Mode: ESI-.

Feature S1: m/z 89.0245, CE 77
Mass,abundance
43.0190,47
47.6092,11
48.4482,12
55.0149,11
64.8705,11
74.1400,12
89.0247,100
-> Ion formula C3H5O3-; adduct and structure open. A better scan would help confirm this. Retention 786 s.

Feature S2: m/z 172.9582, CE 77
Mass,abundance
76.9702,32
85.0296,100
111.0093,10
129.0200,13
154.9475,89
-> Reads as inorganic or metal-containing ion. Confidence 0.80. The spectrum may be mixed. Retention 786 s.

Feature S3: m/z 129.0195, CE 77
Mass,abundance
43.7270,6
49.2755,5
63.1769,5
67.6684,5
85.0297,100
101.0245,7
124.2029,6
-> C5H5O4-; most likely C5H6O4 as [M-H]-. No structure assigned. Confidence 0.99. Retention 787 s.
Structure candidates for C5H6O4 [M-H]-, most likely first: 0.42 Citraconic acid, CC(=CC(=O)O)C(=O)O; 0.07 2-methyl-3,4-dioxobutanoic acid, CC(C(=O)O)C(=O)C=O; 0.04 O=C1CCC(C(=O)O)O1; 0.04 2,5-dioxopentanoic acid, O=CCCC(=O)C(=O)O; 0.43 none of these
Peaks: 85.0297 C4H5O2- (loss of CO2); 101.0245 C4H5O3- (loss of CO)

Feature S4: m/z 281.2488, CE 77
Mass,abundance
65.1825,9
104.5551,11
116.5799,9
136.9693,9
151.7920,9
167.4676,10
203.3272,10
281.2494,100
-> Ion formula C18H33O2-; adduct and structure open. A better scan would help confirm this. Retention 787 s.

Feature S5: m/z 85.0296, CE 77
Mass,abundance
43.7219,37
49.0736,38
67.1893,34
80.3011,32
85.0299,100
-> Tentative composition C4H5O2-. A better scan would help confirm this. Much of the strong signal is not assigned to this ion. Retention 787 s.

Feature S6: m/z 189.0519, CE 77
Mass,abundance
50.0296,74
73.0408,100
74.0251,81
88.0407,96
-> C6H9N2O5-; most likely C6H10N2O5 as [M-H]-. No structure assigned. Class: Carboxylic acids and derivatives. Confidence 0.89. Retention 787 s.
Structure candidates for C6H10N2O5 [M-H]-, most likely first: 0.28 Glycyl-dl-aspartic acid, NCC(=O)NC(CC(=O)O)C(=O)O; 0.13 2-[[2-(2-aminoacetyl)oxyacetyl]amino]acetic acid, NCC(=O)OCC(=O)NCC(=O)O; 0.07 H-ASP(GLY-OH)-OH, NC(CC(=O)NCC(=O)O)C(=O)O; 0.52 none of these
Peaks: 73.0408 C2H5N2O- (loss of C4H4O4); 74.0251 C2H4NO2- (loss of C4H5NO3); 88.0407 C3H6NO2- (loss of C3H3NO3)

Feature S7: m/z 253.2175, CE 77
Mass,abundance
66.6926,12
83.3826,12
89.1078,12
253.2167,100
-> Ion formula C16H29O2-; adduct and structure open. A better scan would help confirm this. Retention 787 s.

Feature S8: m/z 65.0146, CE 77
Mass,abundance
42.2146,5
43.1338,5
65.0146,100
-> Tentative composition C3HN2-. A better scan would help confirm this. Retention 788 s.

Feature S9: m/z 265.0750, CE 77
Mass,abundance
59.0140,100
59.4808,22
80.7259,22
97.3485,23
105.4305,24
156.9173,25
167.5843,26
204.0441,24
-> Tentative composition C10H17O6S-. Much of the strong signal is not assigned to this ion. Retention 789 s.

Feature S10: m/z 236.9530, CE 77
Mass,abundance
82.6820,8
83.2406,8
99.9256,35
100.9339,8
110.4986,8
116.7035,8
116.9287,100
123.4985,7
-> Reads as inorganic or metal-containing ion. A better scan would help confirm this. Confidence 0.78. Retention 789 s.

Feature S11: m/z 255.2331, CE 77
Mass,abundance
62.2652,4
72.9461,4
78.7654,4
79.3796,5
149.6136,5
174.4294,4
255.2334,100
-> Ion formula C16H31O2-; adduct and structure open. A better scan would help confirm this. Retention 789 s.

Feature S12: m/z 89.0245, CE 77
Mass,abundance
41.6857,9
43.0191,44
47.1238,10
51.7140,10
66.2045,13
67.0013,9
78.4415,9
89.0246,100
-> Ion formula C3H5O3-; adduct and structure open. A better scan would help confirm this. Retention 789 s.

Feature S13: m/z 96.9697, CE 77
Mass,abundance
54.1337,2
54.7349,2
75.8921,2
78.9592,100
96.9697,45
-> Ion formula CH2ClO3-; adduct and structure open. A better scan would help confirm this. Confidence 0.92. Retention 790 s.
Structure candidates for CH3ClO3 [M-H]-, most likely first: 0.22 chloromethanetriol, OC(O)(O)Cl; 0.78 none of these
Peaks: 78.9592 CClO2- (loss of H2O); 96.9697 CH2ClO3- precursor

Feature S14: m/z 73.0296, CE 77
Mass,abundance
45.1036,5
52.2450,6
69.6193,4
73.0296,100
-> Ion formula C3H5O2-; adduct and structure open. A better scan would help confirm this. Retention 790 s.

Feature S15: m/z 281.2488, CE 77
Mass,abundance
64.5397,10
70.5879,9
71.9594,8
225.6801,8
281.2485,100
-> Tentative composition C18H33O2-. A better scan would help confirm this. Retention 791 s.

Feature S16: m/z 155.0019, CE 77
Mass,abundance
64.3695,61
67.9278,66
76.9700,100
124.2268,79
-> Tentative composition C3H7O5S-. A better scan would help confirm this. Retention 791 s.

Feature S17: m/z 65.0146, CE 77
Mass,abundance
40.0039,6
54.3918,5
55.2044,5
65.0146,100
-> Ion formula C3HN2-; adduct and structure open. Another ion of the same compound would help confirm this. Retention 791 s.

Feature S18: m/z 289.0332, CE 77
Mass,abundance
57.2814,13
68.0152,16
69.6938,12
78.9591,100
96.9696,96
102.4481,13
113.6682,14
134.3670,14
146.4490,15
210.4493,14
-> C7H14O10P-; most likely C7H15O10P as [M-H]-. No structure assigned. Confidence 0.79. Retention 791 s.
Structure candidates, most likely first: 0.34 glycero-manno-heptose 7-phosphate, O=P(O)(O)OCC(O)C1OC(O)C(O)C(O)C1O as [M-H]-; 0.06 Sedoheptulose 7-phosphate, O=C(CO)C(O)C(O)C(O)C(O)COP(=O)(O)O as [M-H]-; 0.04 glycero-manno-heptose 1-phosphate, O=P(O)(O)OC1OC(C(O)CO)C(O)C(O)C1O as [M-H]-; 0.03 Ribulose 5-phosphate, O=C(CO)C(O)C(O)COP(=O)(O)O as [M+CH3COO]-; 0.53 none of these
Peaks: 78.9591 O3P-; 96.9696 H2O4P- (loss of C7H12O6)

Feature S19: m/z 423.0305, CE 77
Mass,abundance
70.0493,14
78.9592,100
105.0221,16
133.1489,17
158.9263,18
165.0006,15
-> Tentatively Thiamine pyrophosphate, Cc1ncc(C[n+]2csc(CCOP(=O)([O-])OP(=O)(O)O)c2C)c(N)n1 (C12H18N4O7P2S, [M-H]-). Class: Diazines. Confidence 0.66. Retention 791 s.
Structure candidates for C12H18N4O7P2S [M-H]-, most likely first: 0.66 Thiamine pyrophosphate, Cc1ncc(C[n+]2csc(CCOP(=O)([O-])OP(=O)(O)O)c2C)c(N)n1; 0.04 C=C1C(=CCOP(=O)(O)OP(=O)(O)O)SCN1Cc1cnc(C)nc1N; 0.30 none of these
Peaks: 78.9592 O3P-

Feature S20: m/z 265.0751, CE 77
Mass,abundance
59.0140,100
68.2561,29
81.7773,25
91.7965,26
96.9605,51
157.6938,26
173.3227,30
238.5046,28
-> Tentative composition C10H17O6S-. A better scan would help confirm this. Much of the strong signal is not assigned to this ion. Retention 792 s.

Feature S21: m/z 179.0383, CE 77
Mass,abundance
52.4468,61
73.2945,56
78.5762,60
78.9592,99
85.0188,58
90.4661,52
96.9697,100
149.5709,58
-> Tentative composition C6H11O4S-. A better scan would help confirm this. Much of the strong signal is not assigned to this ion. Retention 793 s.

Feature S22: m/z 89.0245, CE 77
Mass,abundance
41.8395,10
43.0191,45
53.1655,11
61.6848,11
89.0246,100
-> Ion formula C3H5O3-; adduct and structure open. A better scan would help confirm this. Confidence 0.98. Retention 793 s.
Peaks: 43.0191 C2H3O- (loss of CH2O2); 89.0246 C3H5O3- precursor

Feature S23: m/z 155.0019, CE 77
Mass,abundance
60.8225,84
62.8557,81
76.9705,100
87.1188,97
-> Tentative composition C3H7O5S-. A better scan would help confirm this. Retention 794 s.

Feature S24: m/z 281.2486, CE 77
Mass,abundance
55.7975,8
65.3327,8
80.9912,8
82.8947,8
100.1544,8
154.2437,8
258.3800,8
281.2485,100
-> Ion formula C18H33O2-; adduct and structure open. A better scan would help confirm this. Retention 794 s.

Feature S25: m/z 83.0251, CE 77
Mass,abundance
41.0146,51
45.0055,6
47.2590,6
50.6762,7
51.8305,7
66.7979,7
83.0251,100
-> C3H3N2O-; most likely C3H4N2O as [M-H]-. No structure assigned. A better scan would help confirm this. Confidence 0.73. Retention 795 s.
Structure candidates for C3H4N2O [M-H]-, most likely first: 0.26 1,3-Dihydroimidazol-2-one, O=c1[nH]cc[nH]1; 0.04 Cyanoacetamide, N#CCC(N)=O; 0.70 none of these

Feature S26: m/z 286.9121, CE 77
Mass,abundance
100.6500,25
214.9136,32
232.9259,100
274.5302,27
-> Reads as inorganic or metal-containing ion. A better scan would help confirm this. Confidence 0.78. Retention 796 s.

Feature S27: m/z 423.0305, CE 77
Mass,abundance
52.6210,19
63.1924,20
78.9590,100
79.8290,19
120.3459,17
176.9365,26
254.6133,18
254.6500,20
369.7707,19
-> Best structure, with high confidence: Thiamine pyrophosphate, Cc1ncc(C[n+]2csc(CCOP(=O)([O-])OP(=O)(O)O)c2C)c(N)n1 (C12H18N4O7P2S, [M-H]-). Much of the strong signal is not assigned to this ion. Retention 796 s.

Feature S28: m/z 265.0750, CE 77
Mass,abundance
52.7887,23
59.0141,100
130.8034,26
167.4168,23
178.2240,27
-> C10H17O6S-; most likely C10H18O6S as [M-H]-. No structure assigned. A better scan would help confirm this. Confidence 0.78. Retention 796 s.
Peaks: 59.0141 C2H3O2-

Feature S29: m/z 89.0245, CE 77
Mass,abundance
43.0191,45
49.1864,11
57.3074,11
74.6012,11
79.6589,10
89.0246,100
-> Ion formula C3H5O3-; adduct and structure open. A better scan would help confirm this. Confidence 0.98. Retention 797 s.
Peaks: 43.0191 C2H3O- (loss of CH2O2); 89.0246 C3H5O3- precursor

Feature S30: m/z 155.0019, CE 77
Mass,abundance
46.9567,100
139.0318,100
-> Tentative composition C3H7O5S-. A better scan would help confirm this. Retention 798 s.

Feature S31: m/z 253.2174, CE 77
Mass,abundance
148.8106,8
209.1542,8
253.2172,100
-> C16H29O2-; most likely C16H30O2 as [M-H]-. No structure assigned. A better scan would help confirm this. Confidence 0.73. Retention 799 s.
Peaks: 209.1542 C13H21O2- (loss of C3H8); 253.2172 C16H29O2- precursor

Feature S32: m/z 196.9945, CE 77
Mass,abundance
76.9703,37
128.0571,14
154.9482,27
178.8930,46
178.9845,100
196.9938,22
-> Reads as inorganic or metal-containing ion. Confidence 0.80. Retention 799 s.

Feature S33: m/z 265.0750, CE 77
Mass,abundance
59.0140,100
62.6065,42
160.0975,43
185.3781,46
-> Tentative composition C10H17O6S-. A better scan would help confirm this. Much of the strong signal is not assigned to this ion. Retention 800 s.

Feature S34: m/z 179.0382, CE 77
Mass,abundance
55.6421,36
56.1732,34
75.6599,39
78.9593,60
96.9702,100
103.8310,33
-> Tentative composition C6H11O4S-. A better scan would help confirm this. Much of the strong signal is not assigned to this ion. Retention 800 s.

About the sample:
Organism: Escherichia coli
Acquired on: Thermo Orbitrap Exploris 240
Dose: 4x MIC
Time: 2 h
Material: bacterial cell pellet
Strain: clinical isolate
Data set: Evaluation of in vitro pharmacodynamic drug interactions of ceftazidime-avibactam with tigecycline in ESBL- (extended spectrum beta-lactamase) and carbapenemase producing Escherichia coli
